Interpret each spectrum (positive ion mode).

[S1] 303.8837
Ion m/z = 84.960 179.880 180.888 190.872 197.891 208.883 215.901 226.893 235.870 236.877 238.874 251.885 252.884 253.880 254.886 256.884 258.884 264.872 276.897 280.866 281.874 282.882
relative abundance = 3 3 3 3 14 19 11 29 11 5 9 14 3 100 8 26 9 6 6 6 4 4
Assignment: Likely inorganic or metal-containing ion. Estimated probability 0.80. Retention time: 0.2 min.

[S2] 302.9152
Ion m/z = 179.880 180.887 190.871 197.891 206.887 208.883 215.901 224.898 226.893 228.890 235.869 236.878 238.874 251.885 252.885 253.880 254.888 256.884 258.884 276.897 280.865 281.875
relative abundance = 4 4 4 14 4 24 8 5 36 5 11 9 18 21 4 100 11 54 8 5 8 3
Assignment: Likely inorganic or metal-containing ion. Estimated probability 0.80. Retention time: 0.2 min.

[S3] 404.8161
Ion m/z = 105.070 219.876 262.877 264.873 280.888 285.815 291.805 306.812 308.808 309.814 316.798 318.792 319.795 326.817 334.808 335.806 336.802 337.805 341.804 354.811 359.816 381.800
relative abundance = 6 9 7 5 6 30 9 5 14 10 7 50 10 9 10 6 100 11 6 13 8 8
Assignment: Likely inorganic or metal-containing ion. Estimated probability 0.80. Retention time: 0.2 min.

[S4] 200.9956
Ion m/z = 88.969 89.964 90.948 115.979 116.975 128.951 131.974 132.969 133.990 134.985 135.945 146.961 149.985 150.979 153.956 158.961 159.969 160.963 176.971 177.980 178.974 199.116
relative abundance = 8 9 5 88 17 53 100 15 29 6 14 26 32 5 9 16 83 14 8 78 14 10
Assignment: Likely inorganic or metal-containing ion. Estimated probability 0.80. Retention time: 0.3 min.

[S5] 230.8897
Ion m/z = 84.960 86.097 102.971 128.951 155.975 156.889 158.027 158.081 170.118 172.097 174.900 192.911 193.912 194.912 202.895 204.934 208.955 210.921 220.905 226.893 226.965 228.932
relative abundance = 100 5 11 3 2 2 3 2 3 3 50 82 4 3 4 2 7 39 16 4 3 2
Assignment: Likely inorganic or metal-containing ion. Estimated probability 0.80. Retention time: 0.3 min.

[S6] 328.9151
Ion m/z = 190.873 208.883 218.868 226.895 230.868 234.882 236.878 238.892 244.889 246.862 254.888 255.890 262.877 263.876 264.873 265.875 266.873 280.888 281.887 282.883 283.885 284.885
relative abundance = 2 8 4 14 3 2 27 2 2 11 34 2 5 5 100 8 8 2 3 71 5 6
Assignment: Likely inorganic or metal-containing ion. Estimated probability 0.80. Retention time: 0.5 min.

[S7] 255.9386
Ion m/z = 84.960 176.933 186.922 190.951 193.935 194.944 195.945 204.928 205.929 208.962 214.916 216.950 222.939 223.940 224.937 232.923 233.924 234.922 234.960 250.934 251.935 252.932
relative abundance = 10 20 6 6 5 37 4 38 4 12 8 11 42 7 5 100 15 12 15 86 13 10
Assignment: Likely inorganic or metal-containing ion. Estimated probability 0.80. Retention time: 0.5 min.

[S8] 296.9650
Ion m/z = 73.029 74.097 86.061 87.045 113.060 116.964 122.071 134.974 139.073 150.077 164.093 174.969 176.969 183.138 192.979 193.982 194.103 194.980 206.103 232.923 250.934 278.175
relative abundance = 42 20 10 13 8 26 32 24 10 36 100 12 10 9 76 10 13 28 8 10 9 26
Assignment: Likely inorganic or metal-containing ion. This scan alone may not settle the call. Estimated probability 0.78. Retention time: 0.6 min.

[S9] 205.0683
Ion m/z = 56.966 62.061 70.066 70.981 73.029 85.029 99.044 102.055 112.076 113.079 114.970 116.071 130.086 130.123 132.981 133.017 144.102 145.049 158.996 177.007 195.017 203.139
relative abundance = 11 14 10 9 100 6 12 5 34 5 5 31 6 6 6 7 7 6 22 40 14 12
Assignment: Best ion formula, uncertain: C6H14NaO6+. The call may need more than this one scan. Much of the strong signal is not assigned to this ion. Retention time: 0.6 min.

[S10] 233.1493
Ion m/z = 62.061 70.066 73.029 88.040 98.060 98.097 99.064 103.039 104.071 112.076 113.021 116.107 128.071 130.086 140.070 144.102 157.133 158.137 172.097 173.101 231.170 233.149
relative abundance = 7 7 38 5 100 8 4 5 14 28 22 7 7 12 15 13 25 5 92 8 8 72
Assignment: Likely formula C10H20N2O4 ([M+H]+, ion C10H21N2O4+). Estimated probability 0.73. Retention time: 0.6 min.
Peak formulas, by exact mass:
- 62.061: C2H8NO+ loss of C8H13NO3
- 70.066: C4H8N+ loss of C6H13NO4
- 73.029: C3H5O2+ loss of C7H16N2O2
- 88.040: C3H6NO2+ loss of C7H15NO2
- 98.060: C5H8NO+ loss of C5H13NO3
- 98.097: C6H12N+ loss of C4H9NO4
- 103.039: C4H7O3+ loss of C6H14N2O
- 104.071: C4H10NO2+ loss of C6H11NO2
- 112.076: C6H10NO+ loss of C4H11NO3
- 116.107: C6H14NO+ loss of C4H7NO3
- 128.071: C6H10NO2+ loss of C4H11NO2
- 130.086: C6H12NO2+ loss of C4H9NO2
- 140.070: C7H10NO2+ loss of C3H11NO2
- 144.102: C7H14NO2+ loss of C3H7NO2
- 157.133: C8H17N2O+ loss of C2H4O3
- 172.097: C8H14NO3+ loss of C2H7NO
- 233.149: C10H21N2O4+ precursor

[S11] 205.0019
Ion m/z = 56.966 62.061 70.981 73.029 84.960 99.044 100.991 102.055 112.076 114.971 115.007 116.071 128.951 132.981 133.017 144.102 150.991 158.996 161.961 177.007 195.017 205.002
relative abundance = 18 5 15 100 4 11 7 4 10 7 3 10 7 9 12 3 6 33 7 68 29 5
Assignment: Likely metal adduct ion. Estimated probability 0.57. Retention time: 0.6 min.

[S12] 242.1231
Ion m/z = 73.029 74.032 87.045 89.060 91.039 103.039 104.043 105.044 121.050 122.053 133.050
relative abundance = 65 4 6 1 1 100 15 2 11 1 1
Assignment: Likely formula C8H16O7 ([M+NH4]+, ion C8H20NO7+). Estimated probability 0.83. Retention time: 0.7 min.
Peak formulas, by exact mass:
- 73.029: C3H5O2+ loss of C5H15NO5
- 87.045: C4H7O2+ loss of C4H13NO5
- 103.039: C4H7O3+ loss of C4H13NO4
- 121.050: C4H9O4+ loss of C4H11NO3

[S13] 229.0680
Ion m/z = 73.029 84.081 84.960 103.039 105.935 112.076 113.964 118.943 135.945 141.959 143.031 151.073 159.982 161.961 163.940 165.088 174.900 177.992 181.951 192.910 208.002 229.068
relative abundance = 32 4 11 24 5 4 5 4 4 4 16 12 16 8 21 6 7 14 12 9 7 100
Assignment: Small ions: 103.039 C4H7O3+. Retention time: 0.8 min.

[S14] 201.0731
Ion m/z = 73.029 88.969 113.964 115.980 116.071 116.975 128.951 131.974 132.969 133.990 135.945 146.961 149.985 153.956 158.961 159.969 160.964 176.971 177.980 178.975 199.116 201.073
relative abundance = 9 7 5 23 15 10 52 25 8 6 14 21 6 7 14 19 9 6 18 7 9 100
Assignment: Not annotated. Retention time: 0.8 min.

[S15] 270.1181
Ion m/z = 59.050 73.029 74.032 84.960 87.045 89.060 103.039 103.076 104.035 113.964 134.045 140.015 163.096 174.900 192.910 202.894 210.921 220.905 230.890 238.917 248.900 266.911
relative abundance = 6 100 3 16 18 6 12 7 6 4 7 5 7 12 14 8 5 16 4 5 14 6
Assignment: Small ions: 104.035 C3H6NO3+, 103.076 C5H11O2+, 103.039 C4H7O3+, 89.060 C4H9O2+, 87.045 C4H7O2+. Retention time: 0.9 min.

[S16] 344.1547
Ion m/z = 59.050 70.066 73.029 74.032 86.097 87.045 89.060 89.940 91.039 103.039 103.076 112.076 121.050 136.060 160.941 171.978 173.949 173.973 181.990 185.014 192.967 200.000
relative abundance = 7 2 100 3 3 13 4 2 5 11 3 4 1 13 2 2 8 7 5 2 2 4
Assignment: Small ions: 103.039 C4H7O3+, 91.039 C3H7O3+, 87.045 C4H7O2+. Retention time: 1.1 min.

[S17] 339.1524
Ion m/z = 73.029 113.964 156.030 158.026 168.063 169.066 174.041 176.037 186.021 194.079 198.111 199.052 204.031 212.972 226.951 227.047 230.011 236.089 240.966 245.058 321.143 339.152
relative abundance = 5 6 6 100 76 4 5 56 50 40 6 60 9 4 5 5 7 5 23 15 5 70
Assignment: Best ion formula, uncertain: C14H24N2NaO6+. This ion alone may not settle the call. Retention time: 1.2 min.

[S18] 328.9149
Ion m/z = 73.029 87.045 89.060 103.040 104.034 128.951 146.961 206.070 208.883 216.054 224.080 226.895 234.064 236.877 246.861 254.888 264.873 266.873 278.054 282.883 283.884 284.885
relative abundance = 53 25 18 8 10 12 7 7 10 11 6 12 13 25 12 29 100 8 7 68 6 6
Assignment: Likely inorganic or metal-containing ion. Estimated probability 0.80. Retention time: 1.2 min.

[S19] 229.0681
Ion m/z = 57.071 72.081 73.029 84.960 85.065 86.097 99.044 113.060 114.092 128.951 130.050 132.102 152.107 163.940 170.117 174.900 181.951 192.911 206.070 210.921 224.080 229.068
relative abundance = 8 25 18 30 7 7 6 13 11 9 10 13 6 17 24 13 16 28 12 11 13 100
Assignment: Small ions: 113.060 C6H9O2+, 99.044 C5H7O2+, 85.065 C5H9O+. Retention time: 1.2 min.

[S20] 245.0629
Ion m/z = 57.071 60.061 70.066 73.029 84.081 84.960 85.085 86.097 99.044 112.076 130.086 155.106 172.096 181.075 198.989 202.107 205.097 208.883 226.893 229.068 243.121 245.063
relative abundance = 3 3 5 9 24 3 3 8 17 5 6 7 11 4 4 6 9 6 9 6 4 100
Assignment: Small ions: 99.044 C5H7O2+. Retention time: 1.3 min.

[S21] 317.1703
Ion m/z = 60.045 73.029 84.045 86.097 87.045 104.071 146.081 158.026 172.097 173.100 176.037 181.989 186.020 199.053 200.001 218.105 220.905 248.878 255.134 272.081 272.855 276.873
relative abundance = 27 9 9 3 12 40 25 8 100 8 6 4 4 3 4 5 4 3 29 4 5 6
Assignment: Best ion formula, uncertain: C14H25N2O6+. Estimated probability 0.83. Retention time: 1.3 min.
Peak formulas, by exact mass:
- 60.045: C2H6NO+
- 73.029: C3H5O2+
- 84.045: C4H6NO+
- 87.045: C4H7O2+
- 104.071: C4H10NO2+
- 146.081: C6H12NO3+ loss of C8H13NO3
- 172.097: C8H14NO3+ loss of C6H11NO3
- 255.134: C12H19N2O4+ loss of C2H6O2

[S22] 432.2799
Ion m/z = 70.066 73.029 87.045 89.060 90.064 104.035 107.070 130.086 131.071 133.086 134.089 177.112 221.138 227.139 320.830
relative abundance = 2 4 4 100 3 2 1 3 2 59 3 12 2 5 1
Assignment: [M+NH4]+ of C18H38O10, probably Nonaethylene glycol, OCCOCCOCCOCCOCCOCCOCCOCCOCCO. Likely class: Organooxygen compounds. Estimated probability 0.86. Retention time: 1.3 min.
Structure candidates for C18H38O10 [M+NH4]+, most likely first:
- 0.86 Nonaethylene glycol, OCCOCCOCCOCCOCCOCCOCCOCCOCCO
- 0.14 none of these
Peak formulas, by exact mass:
- 73.029: C3H5O2+
- 87.045: C4H7O2+
- 89.060: C4H9O2+
- 133.086: C6H13O3+
- 177.112: C8H17O4+

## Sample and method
The study covers: Alternaria sp. CIGOM4, Penicillium echinulatum CONTIG4, Biatriospora sp. CIGOM2, Penicillium sp. CIGOM10
Acquired on: Q Exactive Plus
Sample: material: fungal solid rice culture extract; extract: methanol-chloroform 1:1, defatted with hexane
Title: SELECTED DEEP SEA SEDIMENT FUNGI CIGOM 20211012
